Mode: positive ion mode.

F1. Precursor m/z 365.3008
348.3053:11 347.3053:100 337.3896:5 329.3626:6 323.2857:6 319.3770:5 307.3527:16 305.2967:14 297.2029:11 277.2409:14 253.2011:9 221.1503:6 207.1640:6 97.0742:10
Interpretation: Best ion formula, uncertain: C21H42NaO3+. Another ion of the same compound would help confirm this. Much of the strong signal is not assigned to this ion. RT 1760 s.

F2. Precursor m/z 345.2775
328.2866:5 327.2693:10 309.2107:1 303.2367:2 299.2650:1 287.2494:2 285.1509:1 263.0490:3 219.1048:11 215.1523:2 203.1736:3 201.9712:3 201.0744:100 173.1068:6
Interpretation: Ion formula C23H37O2+; adduct and structure open. A better scan would help confirm this. Much of the strong signal is not assigned to this ion. RT 1737 s.

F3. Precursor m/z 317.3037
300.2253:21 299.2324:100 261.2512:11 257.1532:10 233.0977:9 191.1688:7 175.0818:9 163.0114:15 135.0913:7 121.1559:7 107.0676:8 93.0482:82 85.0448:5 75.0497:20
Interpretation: Best ion formula, uncertain: C19H41O3+. Much of the strong signal is not assigned to this ion. RT 1718 s.

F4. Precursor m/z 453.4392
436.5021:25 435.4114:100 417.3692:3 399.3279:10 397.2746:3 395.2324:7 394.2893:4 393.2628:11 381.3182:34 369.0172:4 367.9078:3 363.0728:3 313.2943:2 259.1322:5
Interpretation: Best ion formula, uncertain: C28H57N2O2+. A better scan would help confirm this. RT 1791 s.

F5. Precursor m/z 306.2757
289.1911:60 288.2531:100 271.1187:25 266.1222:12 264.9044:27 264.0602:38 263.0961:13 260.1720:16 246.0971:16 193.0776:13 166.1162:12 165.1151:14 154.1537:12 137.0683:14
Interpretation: Best ion formula, uncertain: C18H37NNaO+. Another ion of the same compound would help confirm this. Much of the strong signal is not assigned to this ion. RT 1830 s.

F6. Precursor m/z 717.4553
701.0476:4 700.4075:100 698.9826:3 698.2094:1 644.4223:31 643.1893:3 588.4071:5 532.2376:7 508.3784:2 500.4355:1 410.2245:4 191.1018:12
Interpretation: Best ion formula, uncertain: C42H61N4O6+. A better scan would help confirm this. Much of the strong signal is not assigned to this ion. RT 1821 s.

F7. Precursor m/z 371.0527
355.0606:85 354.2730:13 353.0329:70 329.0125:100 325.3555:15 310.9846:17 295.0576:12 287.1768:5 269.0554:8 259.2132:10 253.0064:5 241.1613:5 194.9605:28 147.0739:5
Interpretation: Reads as metal adduct ion. A better scan would help confirm this. RT 1815 s.

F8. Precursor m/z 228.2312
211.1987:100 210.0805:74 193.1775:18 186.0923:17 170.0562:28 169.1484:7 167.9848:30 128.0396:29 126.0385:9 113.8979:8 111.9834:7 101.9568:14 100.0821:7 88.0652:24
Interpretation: Best ion formula, uncertain: C14H30NO+. Much of the strong signal is not assigned to this ion. RT 1818 s.

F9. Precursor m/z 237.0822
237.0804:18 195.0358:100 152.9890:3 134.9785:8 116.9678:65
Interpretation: Probably not a sample metabolite as such: calcium adduct ion, CaC8H21O3S+. RT 1775 s.

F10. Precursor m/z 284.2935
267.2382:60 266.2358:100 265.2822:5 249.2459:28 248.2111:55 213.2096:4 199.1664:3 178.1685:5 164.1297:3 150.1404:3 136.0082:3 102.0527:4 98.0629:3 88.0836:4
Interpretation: Best ion formula, uncertain: C18H38NO+. Much of the strong signal is not assigned to this ion. RT 1723 s.

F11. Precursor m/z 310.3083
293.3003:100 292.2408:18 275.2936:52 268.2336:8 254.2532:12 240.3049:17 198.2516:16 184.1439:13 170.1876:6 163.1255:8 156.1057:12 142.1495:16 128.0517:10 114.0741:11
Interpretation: Best ion formula, uncertain: C20H40NO+. A better scan would help confirm this. Much of the strong signal is not assigned to this ion. RT 1770 s.

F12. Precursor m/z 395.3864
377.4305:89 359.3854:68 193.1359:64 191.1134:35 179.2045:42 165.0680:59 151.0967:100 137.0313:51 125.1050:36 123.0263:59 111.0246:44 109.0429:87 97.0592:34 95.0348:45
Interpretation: Ion formula C26H51O2+; adduct and structure open. A better scan would help confirm this. Much of the strong signal is not assigned to this ion. RT 1778 s.

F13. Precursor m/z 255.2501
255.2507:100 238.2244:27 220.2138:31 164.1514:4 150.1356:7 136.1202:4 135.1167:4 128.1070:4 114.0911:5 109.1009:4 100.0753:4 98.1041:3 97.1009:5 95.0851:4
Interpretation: Ion formula C16H32NO+; adduct and structure open. The selected precursor is its M+1 isotope peak. RT 1711 s.

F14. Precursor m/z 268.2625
268.2630:100[precursor] 251.2363:19[C17H31O+ loss of NH3] 237.9209:11 233.2261:29[C17H29+ loss of H2O + NH3] 227.9251:20 163.1479:11 149.1323:12 135.1167:14[C10H15+ loss of C7H19NO] 128.1066:9[C7H14NO+ loss of C10H20] 121.1010:11[C9H13+ loss of C8H21NO] 114.0911:13[C6H12NO+ loss of C11H22] 111.1165:11[C8H15+ loss of C9H19NO] 97.1008:16[C7H13+ loss of C10H21NO] 95.0851:10[C7H11+ loss of C10H23NO]
Interpretation: Likely the lipid FA 17:1 amide (C17H33NO, [M+H]+). RT 1788 s.

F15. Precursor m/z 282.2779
282.2788:100[precursor] 265.2525:25[C18H33O+ loss of NH3] 247.2419:23[C18H31+ loss of H2O + NH3] 163.1481:4 149.1325:5[C11H17+ loss of C7H19NO] 142.1227:3[C8H16NO+ loss of C10H20] 135.1168:5[C10H15+ loss of C8H21NO] 128.1069:5[C7H14NO+ loss of C11H22] 121.1011:3[C9H13+ loss of C9H23NO] 114.0912:5[C6H12NO+ loss of C12H24] 111.1166:5[C8H15+ loss of C10H21NO] 109.1010:4[C8H13+ loss of C10H23NO] 97.1009:6[C7H13+ loss of C11H23NO] 95.0853:4[C7H11+ loss of C11H25NO]
Interpretation: A weak lead: FA 18:1 amide, C18H35NO, [M+H]+. RT 1739 s.

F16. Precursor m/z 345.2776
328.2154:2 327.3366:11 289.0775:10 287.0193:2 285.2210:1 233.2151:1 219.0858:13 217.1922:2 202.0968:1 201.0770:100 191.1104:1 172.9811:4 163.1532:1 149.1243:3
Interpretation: Ion formula C23H37O2+; adduct and structure open. A better scan would help confirm this. Much of the strong signal is not assigned to this ion. RT 1806 s.

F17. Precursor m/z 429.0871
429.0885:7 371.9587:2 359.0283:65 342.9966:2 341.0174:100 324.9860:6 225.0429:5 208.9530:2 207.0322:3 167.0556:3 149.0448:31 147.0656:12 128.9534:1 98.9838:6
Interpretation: Reads as siloxane background ion. RT 1734 s.

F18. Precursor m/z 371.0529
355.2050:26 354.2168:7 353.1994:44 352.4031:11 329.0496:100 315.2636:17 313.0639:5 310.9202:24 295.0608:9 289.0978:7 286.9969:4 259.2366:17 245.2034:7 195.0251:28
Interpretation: Reads as metal adduct ion. A better scan would help confirm this. RT 1728 s.

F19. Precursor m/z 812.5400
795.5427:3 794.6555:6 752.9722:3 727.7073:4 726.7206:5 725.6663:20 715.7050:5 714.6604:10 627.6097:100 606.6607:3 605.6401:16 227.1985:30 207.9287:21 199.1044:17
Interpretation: Best ion formula, uncertain: C44H79NO10P+. RT 1782 s.

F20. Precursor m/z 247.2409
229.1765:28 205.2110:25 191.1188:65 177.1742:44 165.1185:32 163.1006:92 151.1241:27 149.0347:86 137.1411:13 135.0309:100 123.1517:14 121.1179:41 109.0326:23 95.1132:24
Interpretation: Ion formula C18H31+; adduct and structure open. A better scan would help confirm this. Much of the strong signal is not assigned to this ion. RT 1730 s.

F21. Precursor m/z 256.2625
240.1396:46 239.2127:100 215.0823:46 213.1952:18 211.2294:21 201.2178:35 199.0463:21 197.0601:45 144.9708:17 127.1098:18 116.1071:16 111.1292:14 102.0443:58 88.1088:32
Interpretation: Best ion formula, uncertain: C16H34NO+. A better scan would help confirm this. RT 1736 s.

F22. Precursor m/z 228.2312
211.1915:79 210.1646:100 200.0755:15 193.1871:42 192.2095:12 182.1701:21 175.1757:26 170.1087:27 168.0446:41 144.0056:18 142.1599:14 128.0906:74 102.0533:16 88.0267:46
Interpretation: Best ion formula, uncertain: C14H30NO+. Much of the strong signal is not assigned to this ion. RT 1757 s.

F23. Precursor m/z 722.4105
705.4966:4 704.2424:2 637.0630:1 533.2992:28 532.2834:100[C34H39NNaO3+ loss of C8H18N2O3] 212.9695:4 184.0974:1
Interpretation: Best ion formula, uncertain: C42H57N3NaO6+. RT 1824 s.

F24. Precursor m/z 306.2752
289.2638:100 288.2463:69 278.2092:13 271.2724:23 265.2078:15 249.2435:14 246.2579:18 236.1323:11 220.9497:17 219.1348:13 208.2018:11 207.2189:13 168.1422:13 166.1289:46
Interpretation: Best ion formula, uncertain: C18H37NNaO+. Another ion of the same compound would help confirm this. Much of the strong signal is not assigned to this ion. RT 1741 s.

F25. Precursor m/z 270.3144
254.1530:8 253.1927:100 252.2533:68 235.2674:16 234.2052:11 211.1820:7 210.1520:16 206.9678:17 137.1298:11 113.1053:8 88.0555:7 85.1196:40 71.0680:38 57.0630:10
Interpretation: Best ion formula, uncertain: C18H40N+. Much of the strong signal is not assigned to this ion. RT 1745 s.

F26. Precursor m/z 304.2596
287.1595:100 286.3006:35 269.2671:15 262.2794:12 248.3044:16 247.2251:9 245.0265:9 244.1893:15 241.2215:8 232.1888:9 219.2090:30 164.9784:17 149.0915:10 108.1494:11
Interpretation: Ion formula C18H35NNaO+; adduct and structure open. Another ion of the same compound would help confirm this. Much of the strong signal is not assigned to this ion. RT 1779 s.

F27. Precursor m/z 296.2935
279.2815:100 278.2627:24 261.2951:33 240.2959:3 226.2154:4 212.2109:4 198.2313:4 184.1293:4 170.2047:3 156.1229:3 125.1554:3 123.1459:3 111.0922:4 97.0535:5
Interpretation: Best ion formula, uncertain: C19H38NO+. A better scan would help confirm this. Much of the strong signal is not assigned to this ion. RT 1802 s.

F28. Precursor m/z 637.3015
637.2973:5[precursor] 581.2416:100[C29H43O8P2+ loss of C4H8] 525.1786:89[C25H35O8P2+ loss of C8H16] 469.1160:22[C21H27O8P2+ loss of C12H24] 393.0858:65[C15H23O8P2+] 353.1866:2 337.0232:55[C11H15O8P2+] 295.1082:4 283.1062:2 239.0460:8[C11H12O4P+] 189.1628:2 147.1167:12[C11H15+] 133.0999:1 128.9527:2
Interpretation: Best ion formula, uncertain: C33H51O8P2+. RT 1710 s.
Ranked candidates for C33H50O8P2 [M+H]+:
28% CC(C)(C)c1ccc(OP2(=O)OCC3(CO2)COP(=O)(Oc2ccc(C(C)(C)C)cc2C(C)(C)C)OC3)c(C(C)(C)C)c1
72% none of these

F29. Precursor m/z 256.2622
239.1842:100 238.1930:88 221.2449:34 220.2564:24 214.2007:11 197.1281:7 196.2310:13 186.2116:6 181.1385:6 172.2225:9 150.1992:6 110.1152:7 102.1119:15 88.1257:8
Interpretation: Best ion formula, uncertain: C16H34NO+. Much of the strong signal is not assigned to this ion. RT 1775 s.

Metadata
Sample origin: Homo sapiens
MS platform: LTQ Orbitrap Velos
Method: lipidomics, positive mode
Treatment: icMERS-CoV infection
Time: 7 hours
Material: Calu-3 2B4 cells
Project: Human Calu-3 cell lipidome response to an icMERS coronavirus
